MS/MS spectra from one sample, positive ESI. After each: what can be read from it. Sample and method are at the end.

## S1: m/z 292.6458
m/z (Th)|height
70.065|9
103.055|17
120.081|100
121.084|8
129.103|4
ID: Small ions: 70.065 C4H8N+. Elutes at 3.8 min.

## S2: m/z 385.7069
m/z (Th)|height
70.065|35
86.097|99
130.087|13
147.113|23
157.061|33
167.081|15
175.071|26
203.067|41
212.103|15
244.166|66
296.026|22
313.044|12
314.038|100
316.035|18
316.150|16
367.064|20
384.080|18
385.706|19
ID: Small ions: 167.081 C8H11N2O2+, 157.061 C6H9N2O3+, 147.113 C6H15N2O2+, 86.097 C5H12N+, 70.065 C4H8N+. Commonly read as 86.097 (leucine or isoleucine immonium), 70.065 (proline immonium), though other structures fit. Elutes at 1.6 min.

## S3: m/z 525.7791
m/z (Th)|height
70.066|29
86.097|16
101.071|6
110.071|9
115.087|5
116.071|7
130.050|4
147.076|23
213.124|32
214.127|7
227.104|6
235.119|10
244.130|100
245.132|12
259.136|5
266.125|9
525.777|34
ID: Small ions: 116.071 C5H10NO2+, 115.087 C5H11N2O+, 110.071 C5H8N3+, 86.097 C5H12N+, 70.066 C4H8N+. Commonly read as 86.097 (leucine or isoleucine immonium), 70.066 (proline immonium), though other structures fit. Elutes at 3.7 min.

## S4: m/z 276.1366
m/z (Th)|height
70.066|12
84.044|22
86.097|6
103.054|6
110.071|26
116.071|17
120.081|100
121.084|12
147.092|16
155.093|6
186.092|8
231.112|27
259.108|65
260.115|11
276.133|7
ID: Precursor loses C5H7NO3 to 147.092. Small ions: 147.092 C9H11N2+, 120.081 C8H10N+, 116.071 C5H10NO2+, 110.071 C5H8N3+, 84.044 C4H6NO+. Commonly read as 120.081 (phenylalanine immonium), 110.071 (histidine immonium), 84.044 (glutamate or glutamine fragment), though other structures fit. Elutes at 1.4 min.

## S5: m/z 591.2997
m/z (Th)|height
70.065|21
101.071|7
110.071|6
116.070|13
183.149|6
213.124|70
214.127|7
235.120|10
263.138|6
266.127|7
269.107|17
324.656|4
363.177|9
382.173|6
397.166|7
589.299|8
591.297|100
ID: Small ions: 110.071 C5H8N3+, 101.071 C4H9N2O+, 70.065 C4H8N+. Commonly read as 70.065 (proline immonium), though other structures fit. Elutes at 3.3 min.

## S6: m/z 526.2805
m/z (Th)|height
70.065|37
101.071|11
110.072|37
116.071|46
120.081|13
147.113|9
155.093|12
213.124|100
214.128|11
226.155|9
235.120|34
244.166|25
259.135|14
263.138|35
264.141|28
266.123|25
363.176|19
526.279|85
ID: Small ions: 155.093 C6H11N4O+, 120.081 C8H10N+, 116.071 C5H10NO2+, 110.072 C5H8N3+, 70.065 C4H8N+. Commonly read as 110.072 (histidine immonium), 70.065 (proline immonium), though other structures fit. Elutes at 2.0 min.

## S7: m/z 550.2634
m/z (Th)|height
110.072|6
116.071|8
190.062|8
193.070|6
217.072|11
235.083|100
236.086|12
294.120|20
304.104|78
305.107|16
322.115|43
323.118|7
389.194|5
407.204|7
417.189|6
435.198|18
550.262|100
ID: Main product ions: 322.115 C13H16N5O5+, 294.120 C12H16N5O4+, 235.083 C10H11N4O3+, 217.072 C10H9N4O2+. C24H36N7O8+; most likely C24H35N7O8 as [M+H]+. No structure assigned. Confidence 0.85. Elutes at 2.6 min.

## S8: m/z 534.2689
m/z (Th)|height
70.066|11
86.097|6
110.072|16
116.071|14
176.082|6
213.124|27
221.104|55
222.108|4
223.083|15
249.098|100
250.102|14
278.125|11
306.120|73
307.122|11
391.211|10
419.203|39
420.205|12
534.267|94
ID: C24H36N7O7+; most likely C24H35N7O7 as [M+H]+. No structure assigned. Confidence 0.82. Elutes at 3.9 min.
Structure candidates for C24H35N7O7 [M+H]+, most likely first: CC(C)CC(NC(=O)CNC(=O)C(Cc1cnc[nH]1)NC(=O)C1CCC(=O)N1)C(=O)N1CCCC1C(=O)O (in silico): 8% | CCC(C)C(NC(=O)CNC(=O)C(Cc1cnc[nH]1)NC(=O)C1CCC(=O)N1)C(=O)N1CCCC1C(=O)O (in silico): 5% | other: 87%

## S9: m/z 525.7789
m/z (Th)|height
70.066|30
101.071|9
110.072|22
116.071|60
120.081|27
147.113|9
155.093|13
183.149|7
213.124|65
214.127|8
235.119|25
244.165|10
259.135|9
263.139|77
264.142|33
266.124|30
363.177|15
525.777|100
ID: Small ions: 155.093 C6H11N4O+, 120.081 C8H10N+, 116.071 C5H10NO2+, 110.072 C5H8N3+, 70.066 C4H8N+. Commonly read as 120.081 (phenylalanine immonium), 110.072 (histidine immonium), 70.066 (proline immonium), though other structures fit. Elutes at 1.7 min.

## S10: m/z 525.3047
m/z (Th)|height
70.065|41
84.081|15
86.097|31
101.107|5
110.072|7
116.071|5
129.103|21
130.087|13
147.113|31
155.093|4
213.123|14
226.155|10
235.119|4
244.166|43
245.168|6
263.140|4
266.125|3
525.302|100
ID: Tentative composition C24H41N6O7+. Confidence 0.64. Elutes at 3.2 min.

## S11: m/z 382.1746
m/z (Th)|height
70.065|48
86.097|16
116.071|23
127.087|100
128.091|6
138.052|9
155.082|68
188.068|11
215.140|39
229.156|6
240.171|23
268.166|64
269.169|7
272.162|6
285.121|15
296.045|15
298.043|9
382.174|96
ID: Tentatively Pro-Pro-Phe, O=C(O)C(Cc1ccccc1)NC(=O)C1CCCN1C(=O)C1CCCN1 or a related isomer (C19H25N3O4, [M+Na]+). Another ion of the same compound would help confirm this. Confidence 0.57. Elutes at 3.7 min.

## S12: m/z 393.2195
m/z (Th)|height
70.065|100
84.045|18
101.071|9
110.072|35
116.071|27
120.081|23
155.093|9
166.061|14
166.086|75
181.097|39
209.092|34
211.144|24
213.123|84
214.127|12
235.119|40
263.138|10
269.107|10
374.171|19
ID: Small ions: 120.081 C8H10N+, 116.071 C5H10NO2+, 110.072 C5H8N3+, 84.045 C4H6NO+, 70.065 C4H8N+. Commonly read as 120.081 (phenylalanine immonium), 110.072 (histidine immonium), 84.045 (glutamate or glutamine fragment), though other structures fit. Elutes at 3.3 min.

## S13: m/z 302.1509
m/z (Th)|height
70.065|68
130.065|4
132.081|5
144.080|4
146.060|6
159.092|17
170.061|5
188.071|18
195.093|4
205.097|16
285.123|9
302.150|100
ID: Assigned ions: 188.071 C11H10NO2+, 70.065 C4H8N+. Tentatively prolyltryptophan, O=C(O)C(Cc1c[nH]c2ccccc12)NC(=O)C1CCCN1 or a related isomer (C16H19N3O3, [M+H]+). Likely class: Carboxylic acids and derivatives. Confidence 0.68. Elutes at 2.4 min.
Structure candidates for C16H19N3O3 [M+H]+, most likely first: prolyltryptophan, O=C(O)C(Cc1c[nH]c2ccccc12)NC(=O)C1CCCN1: 68% | other: 32%

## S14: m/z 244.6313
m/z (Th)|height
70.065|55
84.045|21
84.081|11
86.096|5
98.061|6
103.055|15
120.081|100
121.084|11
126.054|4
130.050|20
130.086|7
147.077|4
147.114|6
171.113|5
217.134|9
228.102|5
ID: Unassigned. Elutes at 1.4 min.

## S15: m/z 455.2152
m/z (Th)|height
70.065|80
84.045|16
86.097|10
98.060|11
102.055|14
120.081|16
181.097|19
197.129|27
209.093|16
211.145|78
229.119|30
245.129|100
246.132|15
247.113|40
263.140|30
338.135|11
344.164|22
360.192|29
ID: Tentative composition C20H31N4O8+. This spectrum alone may not be enough to confirm it. Confidence 0.58. Elutes at 3.9 min.
Structure candidates for C20H30N4O8 [M+H]+, most likely first: CC(C)C(NC(=O)C1CCCN1C(=O)C(CCC(=O)O)NC(=O)C1CCC(=O)N1)C(=O)O (in silico): 11% | other: 89%

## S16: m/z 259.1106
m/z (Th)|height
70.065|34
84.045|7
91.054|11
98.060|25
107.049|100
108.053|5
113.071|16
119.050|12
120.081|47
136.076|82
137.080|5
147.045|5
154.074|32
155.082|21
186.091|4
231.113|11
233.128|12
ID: Small ions: 136.076 C8H10NO+, 120.081 C8H10N+, 107.049 C7H7O+, 98.060 C5H8NO+, 70.065 C4H8N+. Commonly read as 136.076 (tyrosine immonium), 120.081 (phenylalanine immonium), 70.065 (proline immonium), though other structures fit. Elutes at 1.5 min.

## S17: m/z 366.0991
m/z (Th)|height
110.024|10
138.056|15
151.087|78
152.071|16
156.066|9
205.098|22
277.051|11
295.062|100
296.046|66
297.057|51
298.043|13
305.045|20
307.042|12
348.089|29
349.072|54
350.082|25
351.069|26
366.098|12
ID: Precursor loses NH3 to 349.072, H2O to 348.089. Fragment formulas: 296.046 C11H16Cl2NO4+, 295.062 C11H17Cl2N2O3+, 151.087 C8H11N2O+. Tentative composition C14H22Cl2N3O4+. Confidence 0.51. Elutes at 2.7 min.

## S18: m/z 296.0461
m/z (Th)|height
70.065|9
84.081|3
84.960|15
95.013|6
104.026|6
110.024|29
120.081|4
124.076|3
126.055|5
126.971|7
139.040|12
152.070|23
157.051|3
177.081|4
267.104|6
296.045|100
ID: Small ions: 110.024 C5H4NO2+, 95.013 C5H3O2+, 84.081 C5H10N+, 70.065 C4H8N+. Commonly read as 70.065 (proline immonium), though other structures fit. Elutes at 3.5 min.

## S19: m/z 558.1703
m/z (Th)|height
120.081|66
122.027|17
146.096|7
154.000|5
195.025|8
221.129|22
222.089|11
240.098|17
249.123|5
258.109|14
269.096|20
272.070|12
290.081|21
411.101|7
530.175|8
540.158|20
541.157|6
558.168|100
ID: Precursor loses CO to 530.175. Tentative composition C22H32N5O8S2+. Confidence 0.69. Elutes at 2.6 min.
Structure candidates for C22H31N5O8S2 [M+H]+, most likely first: CC(O)C1NC(=O)C(CO)NC(=O)C(N)CSSCC(C(=O)O)NC(=O)C(Cc2ccccc2)NC1=O (in silico): 12% | other: 88%

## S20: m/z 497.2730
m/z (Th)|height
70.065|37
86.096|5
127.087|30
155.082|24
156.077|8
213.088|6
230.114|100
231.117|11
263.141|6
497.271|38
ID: Tentatively CCC(C)C(NC(=O)C1CCCN1C(=O)CN)C(=O)N1CCCC1C(=O)NC(CC(N)=O)C(=O)O or a related isomer (C22H36N6O7, [M+H]+). Likely class: Polypeptides. Confidence 0.52. Elutes at 1.8 min.
Structure candidates for C22H36N6O7 [M+H]+, most likely first: CCC(C)C(NC(=O)C1CCCN1C(=O)CN)C(=O)N1CCCC1C(=O)NC(CC(N)=O)C(=O)O: 20% | CC(C)CC(NC(=O)C1CCCN1C(=O)CN)C(=O)N1CCCC1C(=O)NC(CC(N)=O)C(=O)O (in silico): 6% | other: 74%

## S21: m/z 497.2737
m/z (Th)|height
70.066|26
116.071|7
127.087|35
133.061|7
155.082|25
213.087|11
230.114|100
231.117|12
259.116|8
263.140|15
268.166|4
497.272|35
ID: Peaks explained: 230.114 C9H16N3O4+, 155.082 C7H11N2O2+, 127.087 C6H11N2O+, 70.066 C4H8N+. Tentatively CCC(C)C(NC(=O)C1CCCN1C(=O)CN)C(=O)N1CCCC1C(=O)NC(CC(N)=O)C(=O)O or a related isomer (C22H36N6O7, [M+H]+). Likely class: Polypeptides. Confidence 0.52. Elutes at 2.4 min.
Structure candidates for C22H36N6O7 [M+H]+, most likely first: CCC(C)C(NC(=O)C1CCCN1C(=O)CN)C(=O)N1CCCC1C(=O)NC(CC(N)=O)C(=O)O: 20% | CC(C)CC(NC(=O)C1CCCN1C(=O)CN)C(=O)N1CCCC1C(=O)NC(CC(N)=O)C(=O)O (in silico): 6% | other: 74%

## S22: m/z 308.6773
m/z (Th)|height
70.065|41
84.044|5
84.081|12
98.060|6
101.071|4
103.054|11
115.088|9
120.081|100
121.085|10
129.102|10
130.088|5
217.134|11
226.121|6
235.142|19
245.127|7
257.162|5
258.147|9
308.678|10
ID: Small ions: 103.054 C8H7+, 98.060 C5H8NO+, 84.081 C5H10N+, 70.065 C4H8N+. Commonly read as 70.065 (proline immonium), though other structures fit. Elutes at 2.7 min.

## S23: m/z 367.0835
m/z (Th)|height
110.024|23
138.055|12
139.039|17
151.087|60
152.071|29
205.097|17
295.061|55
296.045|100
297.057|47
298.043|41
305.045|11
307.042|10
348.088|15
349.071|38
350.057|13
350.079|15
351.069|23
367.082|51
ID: Precursor loses NH3 to 350.057. Small ions: 151.087 C8H11N2O+, 139.039 C7H7O3+, 138.055 C7H8NO2+, 110.024 C5H4NO2+. Candidate ion formulas, none certain: C13H15N6O5S+ (76% of fragment height); C14H21Cl2N2O5+ (66% of fragment height). Elutes at 2.7 min.

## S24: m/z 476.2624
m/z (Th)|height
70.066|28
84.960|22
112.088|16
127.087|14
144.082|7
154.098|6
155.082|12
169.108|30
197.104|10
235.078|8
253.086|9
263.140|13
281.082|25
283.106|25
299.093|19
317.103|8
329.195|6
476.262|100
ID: Small ions: 169.108 C7H13N4O+, 155.082 C7H11N2O2+, 127.087 C6H11N2O+, 112.088 C5H10N3+, 70.066 C4H8N+. Commonly read as 70.066 (proline immonium), though other structures fit. Elutes at 1.7 min.

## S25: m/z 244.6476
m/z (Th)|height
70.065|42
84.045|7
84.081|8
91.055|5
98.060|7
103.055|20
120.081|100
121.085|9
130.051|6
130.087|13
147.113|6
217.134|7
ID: No confident match or formula. Elutes at 3.0 min.

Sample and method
Sample origin: Burkholderia
MS platform: impact
Medium: LB
Time: 24 h
Strain: Burkholderia multivorans CF-1
Extract: solid-phase extraction
Data set: Burkholderia trimethoprim LB
Tags: Burkholderia, Trimethoprim
MassIVE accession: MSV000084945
